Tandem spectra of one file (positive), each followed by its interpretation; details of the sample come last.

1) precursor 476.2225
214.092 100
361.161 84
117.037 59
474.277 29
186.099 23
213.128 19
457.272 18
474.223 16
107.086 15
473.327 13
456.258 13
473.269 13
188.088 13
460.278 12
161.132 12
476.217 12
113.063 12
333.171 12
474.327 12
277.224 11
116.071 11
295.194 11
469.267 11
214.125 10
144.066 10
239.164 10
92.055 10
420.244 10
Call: Low-mass fragments fit 116.071 C5H10NO2+, 107.086 C8H11+. Retention time: 266 s.

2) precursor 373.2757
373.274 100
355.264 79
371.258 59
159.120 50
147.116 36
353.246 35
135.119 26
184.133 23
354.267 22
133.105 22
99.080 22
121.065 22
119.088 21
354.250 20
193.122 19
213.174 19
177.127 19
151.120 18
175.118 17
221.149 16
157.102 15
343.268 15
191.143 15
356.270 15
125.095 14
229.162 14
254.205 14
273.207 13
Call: Ion formula probably C24H37O3+. Retention time: 267 s.

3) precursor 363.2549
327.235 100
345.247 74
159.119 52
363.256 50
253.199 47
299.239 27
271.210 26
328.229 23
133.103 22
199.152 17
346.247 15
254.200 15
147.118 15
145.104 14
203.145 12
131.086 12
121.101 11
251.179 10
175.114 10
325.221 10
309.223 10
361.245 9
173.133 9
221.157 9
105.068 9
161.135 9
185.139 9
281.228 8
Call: Ion formula C22H35O4+; adduct and structure open. This scan alone may not settle the call. Retention time: 270 s.

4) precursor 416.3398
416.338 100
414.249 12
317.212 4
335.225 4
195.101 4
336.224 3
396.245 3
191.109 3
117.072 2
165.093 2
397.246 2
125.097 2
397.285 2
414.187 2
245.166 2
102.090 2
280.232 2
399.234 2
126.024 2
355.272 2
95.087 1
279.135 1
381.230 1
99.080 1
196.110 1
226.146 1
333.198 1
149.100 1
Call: Low-mass fragments fit 95.087 C7H11+. Retention time: 267 s.

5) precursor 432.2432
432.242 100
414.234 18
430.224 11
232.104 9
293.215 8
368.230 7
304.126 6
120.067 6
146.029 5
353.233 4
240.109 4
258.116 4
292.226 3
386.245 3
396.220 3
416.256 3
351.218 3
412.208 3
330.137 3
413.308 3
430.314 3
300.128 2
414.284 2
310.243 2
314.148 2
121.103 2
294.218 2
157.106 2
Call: Ion formula probably C21H35N3NaO5+. Another ion of the same compound would help confirm this. (p = 0.63). Retention time: 270 s.
Assigned peaks: 120.067 C4H10NO3+; 232.104 C10H15N3NaO2+; 240.109 C12H15N3NaO+ (C9H20O4 lost); 304.126 C13H19N3NaO4+ (C8H16O lost); 314.148 C15H21N3NaO3+ (C6H14O2 lost); 351.218 C20H31O5+ (CH4N3Na lost); 368.230 C20H31N3NaO2+ (CH2O2 + H2O lost); 386.245 C20H33N3NaO3+ (CH2O2 lost); 414.234 C21H33N3NaO4+ (H2O lost); 432.242 C21H35N3NaO5+ (precursor)

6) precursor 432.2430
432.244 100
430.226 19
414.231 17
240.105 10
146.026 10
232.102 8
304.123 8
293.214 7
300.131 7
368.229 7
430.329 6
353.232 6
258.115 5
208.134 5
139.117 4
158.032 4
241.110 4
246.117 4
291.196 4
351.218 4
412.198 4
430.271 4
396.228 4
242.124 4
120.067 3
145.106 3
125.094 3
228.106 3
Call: Ion formula probably C21H35N3NaO5+. Another ion of the same compound would help confirm this. (p = 0.63). Retention time: 271 s.
Assigned peaks: 125.094 C6H14NaO+; 158.032 C6H5N3NaO+; 208.134 C12H18NO2+; 300.131 C14H19N3NaO3+ (C7H16O2 lost); 304.123 C13H19N3NaO4+ (C8H16O lost); 351.218 C20H31O5+ (CH4N3Na lost); 368.229 C20H31N3NaO2+ (CH2O2 + H2O lost); 414.231 C21H33N3NaO4+ (H2O lost); 432.244 C21H35N3NaO5+ (precursor)

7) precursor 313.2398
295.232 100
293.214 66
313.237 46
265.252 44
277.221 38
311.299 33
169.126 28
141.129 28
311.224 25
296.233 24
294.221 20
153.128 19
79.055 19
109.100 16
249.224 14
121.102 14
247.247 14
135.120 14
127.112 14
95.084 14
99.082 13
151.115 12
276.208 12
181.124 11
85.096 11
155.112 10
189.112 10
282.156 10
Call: Ion formula C18H33O4+; adduct and structure open. This scan alone may not settle the call. Retention time: 272 s.

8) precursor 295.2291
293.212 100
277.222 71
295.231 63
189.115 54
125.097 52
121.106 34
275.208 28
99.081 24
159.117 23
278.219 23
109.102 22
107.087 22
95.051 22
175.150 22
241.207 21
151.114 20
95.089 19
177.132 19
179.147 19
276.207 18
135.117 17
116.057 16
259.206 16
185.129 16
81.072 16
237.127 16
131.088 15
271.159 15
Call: Neutral losses: 2 H2O to 259.206. Low-mass fragments fit 109.102 C8H13+, 107.087 C8H11+. Retention time: 271 s.

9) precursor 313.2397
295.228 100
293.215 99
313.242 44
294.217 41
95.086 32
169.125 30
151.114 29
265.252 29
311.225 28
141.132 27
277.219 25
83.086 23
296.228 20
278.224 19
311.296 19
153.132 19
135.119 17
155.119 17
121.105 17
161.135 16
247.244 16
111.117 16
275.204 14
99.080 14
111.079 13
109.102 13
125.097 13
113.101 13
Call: Ion formula probably C18H33O4+. This scan alone may not settle the call. Retention time: 269 s.

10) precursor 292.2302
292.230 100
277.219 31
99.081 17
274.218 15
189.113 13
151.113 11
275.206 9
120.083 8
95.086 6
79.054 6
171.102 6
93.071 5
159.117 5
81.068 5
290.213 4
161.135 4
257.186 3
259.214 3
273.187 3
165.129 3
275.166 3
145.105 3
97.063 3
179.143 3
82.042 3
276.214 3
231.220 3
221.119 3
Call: Ion formula probably C18H30NO2+. This scan alone may not settle the call. (p = 0.78). Retention time: 265 s.
Ranked candidates for C18H26O2 [M+NH4]+: Nandrolone, CC12CCC3C4CCC(=O)C=C4CCC3C1CCC2O 19%; none of these 81%
Assigned peaks: 79.054 C6H7+; 81.068 C6H9+; 93.071 C7H9+ (C11H21NO2 lost); 95.086 C7H11+ (C11H19NO2 lost); 99.081 C6H11O+ (C12H19NO lost); 151.113 C10H15O+ (C8H15NO lost); 159.117 C12H15+ (C6H15NO2 lost); 179.143 C12H19O+ (C6H11NO lost); 274.218 C18H28NO+ (H2O lost); 292.230 C18H30NO2+ (precursor)

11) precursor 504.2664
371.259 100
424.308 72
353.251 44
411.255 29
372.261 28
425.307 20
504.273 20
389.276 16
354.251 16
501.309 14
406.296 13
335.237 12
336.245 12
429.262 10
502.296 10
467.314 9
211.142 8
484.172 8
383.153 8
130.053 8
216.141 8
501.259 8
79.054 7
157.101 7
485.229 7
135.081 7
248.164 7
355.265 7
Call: Ion formula probably C24H42NO8S+. This scan alone may not settle the call. (p = 0.78). Retention time: 270 s.
Assigned peaks: 79.054 C6H7+; 135.081 C9H11O+; 157.101 C12H13+; 216.141 C11H22NOS+; 248.164 C15H22NO2+; 335.237 C21H35OS+ (C3H7NO7 lost); 354.251 C16H36NO7+ (C8H6OS lost); 355.265 C21H39O2S+ (C3H3NO6 lost); 371.259 C21H39O3S+ (C3H3NO5 lost); 406.296 C24H40NO4+ (H2O4S lost); 411.255 C23H39O4S+ (CH3NO4 lost); 424.308 C24H42NO5+ (SO3 lost)

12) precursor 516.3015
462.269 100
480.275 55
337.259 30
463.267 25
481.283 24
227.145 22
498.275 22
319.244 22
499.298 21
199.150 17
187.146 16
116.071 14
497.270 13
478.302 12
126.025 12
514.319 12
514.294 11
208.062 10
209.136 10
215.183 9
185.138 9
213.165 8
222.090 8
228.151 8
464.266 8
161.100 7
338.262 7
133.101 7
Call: [M+H]+ of C26H45NO7S; probably Taurocholic acid, CC(CCC(=O)NCCS(=O)(=O)O)C1CCC2C3C(O)CC4CC(O)CCC4(C)C3CC(O)C12C or a near isomer. (p = 0.81). Retention time: 269 s.
Ranked candidates for C26H45NO7S [M+H]+: Taurocholic acid, CC(CCC(=O)NCCS(=O)(=O)O)C1CCC2C3C(O)CC4CC(O)CCC4(C)C3CC(O)C12C 19%; CC(CCC(=O)NCCS(=O)(=O)O)C1CCC2C3(O)CCC4CC(O)CCC4(C)C3CC(O)C12C 7%; none of these 74%
Assigned peaks: 116.071 C5H10NO2+; 133.101 C10H13+; 161.100 C8H17OS+; 187.146 C14H19+; 209.136 C13H21S+; 215.183 C13H27S+; 222.090 C15H12NO+; 337.259 C17H37O6+ (C9H9NOS lost); 462.269 C26H40NO4S+ (3 H2O lost); 463.267 C23H43O7S+ (C3H3N lost); 464.266 C22H42NO7S+ (C4H4 lost); 480.275 C26H42NO5S+ (2 H2O lost)

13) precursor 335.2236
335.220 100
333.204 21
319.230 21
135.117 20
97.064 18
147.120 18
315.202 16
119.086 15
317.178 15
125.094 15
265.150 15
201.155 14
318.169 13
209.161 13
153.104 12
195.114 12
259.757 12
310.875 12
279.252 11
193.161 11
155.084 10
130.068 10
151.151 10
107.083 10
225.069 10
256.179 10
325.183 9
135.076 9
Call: Ion formula C20H31O4+; adduct and structure open. This scan alone may not settle the call. Retention time: 265 s.

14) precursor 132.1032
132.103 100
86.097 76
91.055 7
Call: C6H14NO2+; most likely C6H13NO2 as [M+H]+. No structure assigned. (p = 0.75). Retention time: 266 s.
Assigned peaks: 86.097 C5H12N+ (CH2O2 lost); 132.103 C6H14NO2+ (precursor)

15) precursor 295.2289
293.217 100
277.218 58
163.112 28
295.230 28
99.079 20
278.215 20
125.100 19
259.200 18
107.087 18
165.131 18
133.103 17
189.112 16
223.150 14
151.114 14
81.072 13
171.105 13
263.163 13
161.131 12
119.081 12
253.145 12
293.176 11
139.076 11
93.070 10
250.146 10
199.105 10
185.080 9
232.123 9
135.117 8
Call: Ion formula probably C18H31O3+. Much of the strong signal is not assigned to this ion. Retention time: 270 s.

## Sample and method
Species: Mus musculus
Acquired on: maXis
Study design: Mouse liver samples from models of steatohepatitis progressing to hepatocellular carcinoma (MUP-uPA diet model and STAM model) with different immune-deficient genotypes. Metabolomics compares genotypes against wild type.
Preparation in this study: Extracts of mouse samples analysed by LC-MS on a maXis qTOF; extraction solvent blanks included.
Sample metadata: model: MUP-uPA; genotype: Cd8a knockout
Dataset: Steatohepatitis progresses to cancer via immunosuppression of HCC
Keywords: HCC, NAFLD, NASH
MassIVE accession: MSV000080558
